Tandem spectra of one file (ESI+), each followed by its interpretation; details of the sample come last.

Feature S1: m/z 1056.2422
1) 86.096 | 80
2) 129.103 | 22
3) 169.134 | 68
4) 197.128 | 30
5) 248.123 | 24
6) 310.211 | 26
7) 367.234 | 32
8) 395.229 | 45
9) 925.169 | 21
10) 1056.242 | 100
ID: By mass alone: 169.134 C9H17N2O+, 86.096 C5H12N+. Often a marker: 86.096 (leucine or isoleucine immonium); isomers are possible. No confident formula. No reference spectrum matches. Eluted at 6.0 min.

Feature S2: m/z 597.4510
1) 97.102 | 7 <C7H13+>
2) 111.116 | 6
3) 123.117 | 6 <C9H15+>
4) 125.097 | 6 <C8H13O+>
5) 139.111 | 7 <C9H15O+>
6) 171.101 | 9 <C9H15O3+>
7) 245.227 | 11 <C18H29+>
8) 263.237 | 11 <C18H31O+>
9) 279.233 | 6 <C18H31O2+>
10) 597.448 | 100 <C38H61O5+ precursor>
ID: Best ion formula, uncertain: C38H61O5+. Confidence 0.80. Eluted at 9.8 min.

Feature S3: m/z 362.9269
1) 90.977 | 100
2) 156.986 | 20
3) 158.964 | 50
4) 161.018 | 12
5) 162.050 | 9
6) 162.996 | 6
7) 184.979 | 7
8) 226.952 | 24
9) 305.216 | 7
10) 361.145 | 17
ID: Reads as inorganic or metal-containing ion. Confidence 0.80. Eluted at 12.7 min.

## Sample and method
Sample origin: Homo sapiens
Mass spectrometer: maXis
Clinical group: HIV-, Current MDD
Material: blood plasma
Data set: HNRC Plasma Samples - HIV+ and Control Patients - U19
